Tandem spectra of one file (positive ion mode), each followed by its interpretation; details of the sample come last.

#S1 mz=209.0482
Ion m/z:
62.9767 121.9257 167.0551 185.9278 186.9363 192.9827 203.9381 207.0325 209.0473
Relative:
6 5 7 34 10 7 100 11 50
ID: Reads as inorganic or metal-containing ion. Retention time: 5.6 min.

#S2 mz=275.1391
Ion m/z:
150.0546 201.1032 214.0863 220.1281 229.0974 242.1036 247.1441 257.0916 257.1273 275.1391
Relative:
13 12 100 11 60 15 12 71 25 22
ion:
[C8H8NO2+] [C12H13N2O+] [C13H12NO2+] - [C13H13N2O2+] - [C14H19N2O2+] - - [C15H19N2O3+ (precursor)]
ID: Ion formula probably C15H19N2O3+. Retention time: 5.6 min.

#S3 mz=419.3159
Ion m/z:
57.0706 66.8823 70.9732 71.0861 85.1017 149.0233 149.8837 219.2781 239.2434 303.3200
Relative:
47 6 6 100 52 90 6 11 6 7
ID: Candidate ion formulas, none certain: C26H43O4+ 0.83. Top candidate: [M+H]+ of C26H42O4. Assuming C26H43O4+: peaks explained: 149.0233 C8H5O3+, 85.1017 C6H13+, 71.0861 C5H11+, 57.0706 C4H9+. Retention time: 5.7 min.

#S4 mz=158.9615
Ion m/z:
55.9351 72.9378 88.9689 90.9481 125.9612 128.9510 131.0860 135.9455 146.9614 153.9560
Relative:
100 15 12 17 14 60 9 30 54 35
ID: Reads as inorganic or metal-containing ion. Retention time: 5.7 min.

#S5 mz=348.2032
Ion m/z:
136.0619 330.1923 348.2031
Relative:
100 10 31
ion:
[C5H6N5+] - [C17H26N5O3+ (precursor)]
ID: Ion formula probably C17H26N5O3+. Retention time: 5.7 min.
Possible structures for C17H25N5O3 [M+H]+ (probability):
- CCC12OC(n3cnc4c(N)ncnc43)C(OC(C)(C)C1C)C2OC, p=0.13
- other, p=0.87

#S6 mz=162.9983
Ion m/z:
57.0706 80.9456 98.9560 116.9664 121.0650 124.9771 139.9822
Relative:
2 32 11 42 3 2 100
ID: Reads as inorganic or metal-containing ion. Retention time: 5.7 min.

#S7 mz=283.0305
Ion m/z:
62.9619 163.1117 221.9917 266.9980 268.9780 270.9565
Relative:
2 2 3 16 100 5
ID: Reads as inorganic or metal-containing ion. Retention time: 5.7 min.

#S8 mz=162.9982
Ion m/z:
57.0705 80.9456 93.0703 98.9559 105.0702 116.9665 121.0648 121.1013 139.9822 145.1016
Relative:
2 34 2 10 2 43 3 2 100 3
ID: Reads as inorganic or metal-containing ion. Retention time: 5.8 min.

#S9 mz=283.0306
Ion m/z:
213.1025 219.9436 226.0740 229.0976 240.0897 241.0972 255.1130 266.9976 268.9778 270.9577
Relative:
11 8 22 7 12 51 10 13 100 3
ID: Reads as metal adduct ion. Retention time: 5.8 min.

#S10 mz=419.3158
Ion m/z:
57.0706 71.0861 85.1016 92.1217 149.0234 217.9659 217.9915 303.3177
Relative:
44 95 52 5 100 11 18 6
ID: Candidate ion formulas, none certain: C26H43O4+ 0.80. Top candidate: [M+H]+ of C26H42O4. Assuming C26H43O4+: assigned ions: 149.0234 C8H5O3+, 85.1016 C6H13+, 71.0861 C5H11+, 57.0706 C4H9+. Retention time: 5.8 min.

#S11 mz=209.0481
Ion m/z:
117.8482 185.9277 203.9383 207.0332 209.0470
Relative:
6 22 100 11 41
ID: Reads as inorganic or metal-containing ion. Retention time: 5.8 min.

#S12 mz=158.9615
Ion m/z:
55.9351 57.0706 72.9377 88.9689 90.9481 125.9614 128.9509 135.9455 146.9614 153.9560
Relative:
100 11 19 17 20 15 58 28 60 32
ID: Reads as inorganic or metal-containing ion. Retention time: 5.9 min.

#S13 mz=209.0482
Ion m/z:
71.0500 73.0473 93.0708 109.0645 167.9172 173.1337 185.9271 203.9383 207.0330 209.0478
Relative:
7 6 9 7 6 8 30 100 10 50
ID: Reads as inorganic or metal-containing ion. Retention time: 5.9 min.

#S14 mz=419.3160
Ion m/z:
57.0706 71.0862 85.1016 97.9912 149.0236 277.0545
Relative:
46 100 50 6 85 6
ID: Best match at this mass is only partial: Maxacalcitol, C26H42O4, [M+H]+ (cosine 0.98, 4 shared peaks). Candidate ion formulas, none certain: C26H43O4+ 0.76. Top candidate: [M+H]+ of C26H42O4. Assuming C26H43O4+: main product ions: 149.0236 C8H5O3+, 85.1016 C6H13+, 71.0862 C5H11+, 57.0706 C4H9+. Retention time: 5.9 min.

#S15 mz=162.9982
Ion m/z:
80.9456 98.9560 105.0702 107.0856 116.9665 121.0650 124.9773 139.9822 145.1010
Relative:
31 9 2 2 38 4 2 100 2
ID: Reads as inorganic or metal-containing ion. Retention time: 6.0 min.

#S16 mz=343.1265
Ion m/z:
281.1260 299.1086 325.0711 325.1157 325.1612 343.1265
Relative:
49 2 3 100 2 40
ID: The ion is C16H20N2NaO5+. This ion alone may not settle the call. Retention time: 6.0 min.

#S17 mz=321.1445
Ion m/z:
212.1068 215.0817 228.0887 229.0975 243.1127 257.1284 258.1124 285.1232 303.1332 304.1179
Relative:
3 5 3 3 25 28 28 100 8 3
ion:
- [C12H11N2O2+] - - [C14H15N2O2+] [C15H17N2O2+] [C15H16NO3+] [C16H17N2O3+] - -
ID: Ion C16H21N2O5+, likely [M+H]+ of C16H20N2O5; structure open. Retention time: 6.1 min.

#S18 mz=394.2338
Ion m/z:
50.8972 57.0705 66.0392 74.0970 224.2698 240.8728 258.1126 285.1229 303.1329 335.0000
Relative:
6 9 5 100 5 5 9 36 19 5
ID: Fragments with one fitting formula: 74.0970 C4H12N+, 57.0705 C4H9+. Retention time: 6.1 min.

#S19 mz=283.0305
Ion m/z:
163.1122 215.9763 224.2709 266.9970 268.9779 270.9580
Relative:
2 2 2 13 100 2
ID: Reads as inorganic or metal-containing ion. Retention time: 6.1 min.

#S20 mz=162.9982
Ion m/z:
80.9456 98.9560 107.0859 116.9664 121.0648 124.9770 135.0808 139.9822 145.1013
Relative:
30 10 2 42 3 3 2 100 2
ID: Reads as inorganic or metal-containing ion. Retention time: 6.1 min.

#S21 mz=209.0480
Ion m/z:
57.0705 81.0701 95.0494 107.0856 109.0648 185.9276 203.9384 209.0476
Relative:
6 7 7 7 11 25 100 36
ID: Reads as inorganic or metal-containing ion. Retention time: 6.1 min.

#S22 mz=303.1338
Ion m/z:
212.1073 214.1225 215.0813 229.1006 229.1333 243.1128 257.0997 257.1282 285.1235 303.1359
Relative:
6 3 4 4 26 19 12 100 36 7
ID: Ion C16H19N2O4+, likely [M+H]+ of C16H18N2O4; structure open. Retention time: 6.1 min.

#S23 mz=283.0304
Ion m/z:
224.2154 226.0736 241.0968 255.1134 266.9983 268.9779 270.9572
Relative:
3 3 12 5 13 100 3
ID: Reads as inorganic or metal-containing ion. Retention time: 6.2 min.

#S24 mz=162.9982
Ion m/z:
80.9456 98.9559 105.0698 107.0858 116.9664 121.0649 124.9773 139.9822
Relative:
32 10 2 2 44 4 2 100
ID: Reads as inorganic or metal-containing ion. Retention time: 6.2 min.

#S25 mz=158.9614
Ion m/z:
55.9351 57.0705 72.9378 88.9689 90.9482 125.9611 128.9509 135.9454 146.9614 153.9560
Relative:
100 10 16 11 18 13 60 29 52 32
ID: Reads as inorganic or metal-containing ion. Retention time: 6.2 min.

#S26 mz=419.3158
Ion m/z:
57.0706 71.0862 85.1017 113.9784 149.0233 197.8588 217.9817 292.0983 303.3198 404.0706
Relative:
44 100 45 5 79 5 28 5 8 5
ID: Candidate ion formulas, none certain: C26H43O4+ 0.82. Top candidate: [M+H]+ of C26H42O4. Assuming C26H43O4+: peaks explained: 149.0233 C8H5O3+, 85.1017 C6H13+, 71.0862 C5H11+, 57.0706 C4H9+. Retention time: 6.2 min.

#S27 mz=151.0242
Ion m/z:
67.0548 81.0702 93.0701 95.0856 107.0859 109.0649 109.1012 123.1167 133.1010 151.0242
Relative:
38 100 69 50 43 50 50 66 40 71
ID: No annotation. Retention time: 6.2 min.

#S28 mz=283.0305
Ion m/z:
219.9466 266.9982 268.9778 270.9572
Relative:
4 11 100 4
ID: Reads as inorganic or metal-containing ion. Retention time: 6.2 min.

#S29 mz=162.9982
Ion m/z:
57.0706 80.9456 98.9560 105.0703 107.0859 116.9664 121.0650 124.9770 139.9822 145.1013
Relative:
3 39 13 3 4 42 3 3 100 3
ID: Reads as inorganic or metal-containing ion. Retention time: 6.3 min.

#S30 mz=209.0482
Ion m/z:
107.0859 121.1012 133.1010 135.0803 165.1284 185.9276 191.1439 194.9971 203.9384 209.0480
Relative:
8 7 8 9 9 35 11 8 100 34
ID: Reads as inorganic or metal-containing ion. Retention time: 6.3 min.

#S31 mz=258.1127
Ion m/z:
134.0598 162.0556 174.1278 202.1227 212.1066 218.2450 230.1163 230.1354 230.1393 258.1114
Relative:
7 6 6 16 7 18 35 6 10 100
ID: Losses from the precursor: CH2O2 to 212.1066. Retention time: 6.3 min.

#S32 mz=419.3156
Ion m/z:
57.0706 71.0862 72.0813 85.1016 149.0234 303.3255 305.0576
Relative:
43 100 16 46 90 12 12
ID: Fragments with one fitting formula: 149.0234 C8H5O3+, 85.1016 C6H13+, 72.0813 C4H10N+, 71.0862 C5H11+. Retention time: 6.3 min.

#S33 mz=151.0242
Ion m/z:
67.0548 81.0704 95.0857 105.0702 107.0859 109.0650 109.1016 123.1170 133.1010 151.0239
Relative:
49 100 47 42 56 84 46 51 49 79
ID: Ion formula probably C4H7O6+. Possibly formed in the source. Some main peaks are unassigned, so the spectrum may be mixed. Retention time: 6.3 min.

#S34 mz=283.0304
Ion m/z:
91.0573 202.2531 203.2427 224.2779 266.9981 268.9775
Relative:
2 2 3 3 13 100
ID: Reads as inorganic or metal-containing ion. Retention time: 6.3 min.

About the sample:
Source: Synechococcus elongatus PCC 6301
Instrument: Q Exactive HF
Study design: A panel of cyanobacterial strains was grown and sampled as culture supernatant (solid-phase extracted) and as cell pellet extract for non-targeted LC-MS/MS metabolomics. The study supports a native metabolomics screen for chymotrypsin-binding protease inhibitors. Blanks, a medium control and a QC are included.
Extract: solid-phase extraction of supernatant
Method: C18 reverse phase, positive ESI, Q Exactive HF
Material: culture supernatant (SPE)
Study: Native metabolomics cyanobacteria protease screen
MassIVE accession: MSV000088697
